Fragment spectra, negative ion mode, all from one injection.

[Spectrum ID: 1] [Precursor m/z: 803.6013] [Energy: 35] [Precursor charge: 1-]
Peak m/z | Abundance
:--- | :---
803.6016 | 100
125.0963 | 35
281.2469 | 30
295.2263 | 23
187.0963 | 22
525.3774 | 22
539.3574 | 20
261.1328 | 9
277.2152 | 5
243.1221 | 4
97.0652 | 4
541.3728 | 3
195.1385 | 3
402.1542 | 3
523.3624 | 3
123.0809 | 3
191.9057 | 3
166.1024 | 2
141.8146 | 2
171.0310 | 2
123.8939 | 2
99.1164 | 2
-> Best ion formula, uncertain: C48H83O9-. Retention time: 4.5 min.
Peak formulas, by exact mass: 803.6016 = precursor; 541.3728 = C30H53O8-; 539.3574 = C30H51O8-; 525.3774 = C30H53O7-; 523.3624 = C30H51O7-; 295.2263 = C18H31O3-; 281.2469 = C18H33O2-; 277.2152 = C18H29O2-; 261.1328 = C12H21O6-; 243.1221 = C12H19O5-; 195.1385 = C12H19O2-; 187.0963 = C9H15O4-; 125.0963 = C8H13O-; 123.0809 = C8H11O-; 99.1164 = C7H15-; 97.0652 = C6H9O-

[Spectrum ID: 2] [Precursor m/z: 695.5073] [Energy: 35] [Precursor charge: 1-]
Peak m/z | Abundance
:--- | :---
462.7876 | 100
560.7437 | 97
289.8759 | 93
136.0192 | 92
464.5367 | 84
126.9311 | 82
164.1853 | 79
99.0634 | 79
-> Reads as inorganic or metal-containing ion. Estimated probability 0.65. Retention time: 4.5 min.

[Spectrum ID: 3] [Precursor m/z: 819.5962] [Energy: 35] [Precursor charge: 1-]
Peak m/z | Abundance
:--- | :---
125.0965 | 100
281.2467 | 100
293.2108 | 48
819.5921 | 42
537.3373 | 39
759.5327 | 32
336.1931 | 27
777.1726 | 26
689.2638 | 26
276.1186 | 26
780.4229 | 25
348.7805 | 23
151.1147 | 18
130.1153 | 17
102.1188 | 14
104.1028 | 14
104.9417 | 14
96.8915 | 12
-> Best ion formula, uncertain: C48H83O10-. Retention time: 4.5 min.
Peak formulas, by exact mass: 819.5921 = precursor; 759.5327 = C45H75O9-; 537.3373 = C30H49O8-; 293.2108 = C18H29O3-; 281.2467 = C18H33O2-; 125.0965 = C8H13O-

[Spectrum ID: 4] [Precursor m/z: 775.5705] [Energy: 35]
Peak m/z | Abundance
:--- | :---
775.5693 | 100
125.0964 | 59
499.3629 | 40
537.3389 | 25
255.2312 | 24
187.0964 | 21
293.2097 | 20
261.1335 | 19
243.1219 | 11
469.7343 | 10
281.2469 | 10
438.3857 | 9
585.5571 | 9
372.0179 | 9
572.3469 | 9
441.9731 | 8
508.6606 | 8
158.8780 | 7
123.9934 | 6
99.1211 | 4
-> Ion C46H79O9-, likely [M-H]- of C46H80O9; structure open. Estimated probability 0.84. Retention time: 4.5 min.
Peak formulas, by exact mass: 775.5693 = precursor; 585.5571 = C40H73O2-; 537.3389 = C30H49O8-; 499.3629 = C28H51O7-; 293.2097 = C18H29O3-; 281.2469 = C18H33O2-; 261.1335 = C12H21O6-; 255.2312 = C16H31O2-; 243.1219 = C12H19O5-; 187.0964 = C9H15O4-; 125.0964 = C8H13O-

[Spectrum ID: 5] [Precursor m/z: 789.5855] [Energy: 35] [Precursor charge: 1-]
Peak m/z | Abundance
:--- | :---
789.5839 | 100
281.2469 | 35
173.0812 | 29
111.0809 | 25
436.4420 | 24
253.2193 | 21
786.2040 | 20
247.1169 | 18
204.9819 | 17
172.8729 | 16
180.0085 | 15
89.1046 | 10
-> Best ion formula, uncertain: C47H81O9-. This scan alone may not settle the call. Retention time: 4.5 min.

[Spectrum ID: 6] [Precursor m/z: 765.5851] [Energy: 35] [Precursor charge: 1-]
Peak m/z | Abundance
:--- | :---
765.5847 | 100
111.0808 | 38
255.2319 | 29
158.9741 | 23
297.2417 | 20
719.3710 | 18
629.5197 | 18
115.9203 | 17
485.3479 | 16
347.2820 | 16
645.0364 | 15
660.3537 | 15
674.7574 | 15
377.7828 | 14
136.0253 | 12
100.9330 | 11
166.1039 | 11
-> Best ion formula, uncertain: C45H81O9-. This scan alone may not settle the call. Retention time: 4.5 min.

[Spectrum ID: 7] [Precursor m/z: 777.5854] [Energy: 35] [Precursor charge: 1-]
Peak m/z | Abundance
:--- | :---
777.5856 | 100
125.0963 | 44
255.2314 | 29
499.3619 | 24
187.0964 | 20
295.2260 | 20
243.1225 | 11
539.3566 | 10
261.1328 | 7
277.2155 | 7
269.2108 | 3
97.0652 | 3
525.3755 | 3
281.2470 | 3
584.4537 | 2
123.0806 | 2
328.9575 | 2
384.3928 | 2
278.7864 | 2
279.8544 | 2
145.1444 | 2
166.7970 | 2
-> Best ion formula, uncertain: C46H81O9-. Retention time: 4.5 min.
Peak formulas, by exact mass: 777.5856 = precursor; 539.3566 = C30H51O8-; 525.3755 = C30H53O7-; 499.3619 = C28H51O7-; 295.2260 = C18H31O3-; 281.2470 = C18H33O2-; 277.2155 = C18H29O2-; 269.2108 = C16H29O3-; 261.1328 = C12H21O6-; 255.2314 = C16H31O2-; 243.1225 = C12H19O5-; 187.0964 = C9H15O4-; 125.0963 = C8H13O-; 123.0806 = C8H11O-; 97.0652 = C6H9O-

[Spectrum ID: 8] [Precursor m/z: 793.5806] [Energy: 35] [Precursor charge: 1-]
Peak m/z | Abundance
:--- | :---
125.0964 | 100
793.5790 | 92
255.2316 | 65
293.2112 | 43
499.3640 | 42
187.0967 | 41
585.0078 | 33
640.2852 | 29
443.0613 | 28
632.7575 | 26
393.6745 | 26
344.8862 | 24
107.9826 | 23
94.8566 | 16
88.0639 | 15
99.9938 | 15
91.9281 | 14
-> Ion C46H81O10-, likely [M-H]- of C46H82O10; structure open. Likely class: Glycerolipids. This scan alone may not settle the call. Estimated probability 0.82. Retention time: 4.5 min.
Peak formulas, by exact mass: 793.5790 = precursor; 499.3640 = C28H51O7-; 293.2112 = C18H29O3-; 255.2316 = C16H31O2-; 187.0967 = C9H15O4-; 125.0964 = C8H13O-

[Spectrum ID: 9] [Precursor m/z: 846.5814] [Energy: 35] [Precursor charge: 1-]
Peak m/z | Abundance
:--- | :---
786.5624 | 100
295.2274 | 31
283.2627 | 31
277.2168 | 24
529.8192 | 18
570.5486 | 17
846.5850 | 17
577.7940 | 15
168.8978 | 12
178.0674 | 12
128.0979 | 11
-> Best ion formula, uncertain: C45H85NO11P-. Estimated probability 0.63. Retention time: 4.5 min.
Peak formulas, by exact mass: 846.5850 = precursor; 786.5624 = C43H81NO9P-; 295.2274 = C18H31O3-; 283.2627 = C18H35O2-; 277.2168 = C18H29O2-

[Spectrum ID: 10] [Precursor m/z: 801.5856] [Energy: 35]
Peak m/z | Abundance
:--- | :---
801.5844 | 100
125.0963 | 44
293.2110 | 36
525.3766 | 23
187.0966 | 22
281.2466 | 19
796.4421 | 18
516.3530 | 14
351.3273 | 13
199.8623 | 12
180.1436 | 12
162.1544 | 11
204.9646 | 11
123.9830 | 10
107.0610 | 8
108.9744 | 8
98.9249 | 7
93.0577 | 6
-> Best ion formula, uncertain: C48H81O9-. Another ion of the same compound would help confirm this. Estimated probability 0.85. Retention time: 4.5 min.
Peak formulas, by exact mass: 801.5844 = precursor; 525.3766 = C30H53O7-; 351.3273 = C23H43O2-; 293.2110 = C18H29O3-; 281.2466 = C18H33O2-; 187.0966 = C9H15O4-; 125.0963 = C8H13O-

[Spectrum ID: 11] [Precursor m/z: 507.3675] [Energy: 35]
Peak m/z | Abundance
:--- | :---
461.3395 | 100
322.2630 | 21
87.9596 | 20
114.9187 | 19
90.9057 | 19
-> Composition C30H51O6-; not identified further. This scan alone may not settle the call. Some main peaks are unassigned, so the spectrum may be mixed. Retention time: 4.5 min.

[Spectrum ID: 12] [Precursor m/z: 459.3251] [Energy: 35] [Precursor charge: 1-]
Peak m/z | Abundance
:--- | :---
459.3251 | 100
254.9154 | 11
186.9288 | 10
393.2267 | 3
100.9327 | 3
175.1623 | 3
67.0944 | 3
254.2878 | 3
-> Best ion formula, uncertain: C32H43O2-. Another ion of the same compound would help confirm this. Retention time: 4.5 min.

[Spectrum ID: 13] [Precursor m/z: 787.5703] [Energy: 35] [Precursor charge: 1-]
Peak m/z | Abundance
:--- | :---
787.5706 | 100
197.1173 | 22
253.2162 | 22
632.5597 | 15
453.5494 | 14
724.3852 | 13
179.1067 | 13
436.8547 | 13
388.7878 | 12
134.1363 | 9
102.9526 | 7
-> Ion C45H80NaO9-, likely [M+Na-2H]- of C45H82O9; structure open. Another ion of the same compound would help confirm this. Estimated probability 0.80. Retention time: 4.5 min.
Peak formulas, by exact mass: 787.5706 = precursor; 253.2162 = C16H29O2-; 197.1173 = C11H17O3-; 179.1067 = C11H15O2-

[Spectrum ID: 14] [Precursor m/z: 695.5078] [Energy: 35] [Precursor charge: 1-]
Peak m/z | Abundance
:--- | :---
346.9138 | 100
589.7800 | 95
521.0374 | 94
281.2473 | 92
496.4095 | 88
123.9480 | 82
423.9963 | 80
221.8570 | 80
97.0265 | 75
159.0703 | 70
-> Best ion formula, uncertain: C38H70F3O7-. Another ion of the same compound would help confirm this. Some main peaks are unassigned, so the spectrum may be mixed. Retention time: 4.5 min.

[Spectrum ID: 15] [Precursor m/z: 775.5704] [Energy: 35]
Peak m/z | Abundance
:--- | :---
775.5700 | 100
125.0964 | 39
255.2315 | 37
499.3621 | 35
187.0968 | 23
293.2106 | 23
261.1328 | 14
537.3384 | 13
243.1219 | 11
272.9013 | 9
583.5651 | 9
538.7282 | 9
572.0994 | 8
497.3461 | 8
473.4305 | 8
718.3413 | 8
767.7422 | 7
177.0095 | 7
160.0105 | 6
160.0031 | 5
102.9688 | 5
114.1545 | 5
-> Ion C46H79O9-, likely [M-H]- of C46H80O9; structure open. Estimated probability 0.83. Retention time: 4.5 min.
Peak formulas, by exact mass: 775.5700 = precursor; 537.3384 = C30H49O8-; 499.3621 = C28H51O7-; 497.3461 = C28H49O7-; 473.4305 = C32H57O2-; 293.2106 = C18H29O3-; 261.1328 = C12H21O6-; 255.2315 = C16H31O2-; 243.1219 = C12H19O5-; 187.0968 = C9H15O4-; 125.0964 = C8H13O-

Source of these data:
Species: Homo sapiens
MS platform: Obitrap ID-X Tribrid
This injection: time: 2-10 days (fresh, pre-placement); material: tibial bone; method: HILIC, negative ESI, metabolomics; decomposition stage: Fresh; clinical group: deceased body donor
Title: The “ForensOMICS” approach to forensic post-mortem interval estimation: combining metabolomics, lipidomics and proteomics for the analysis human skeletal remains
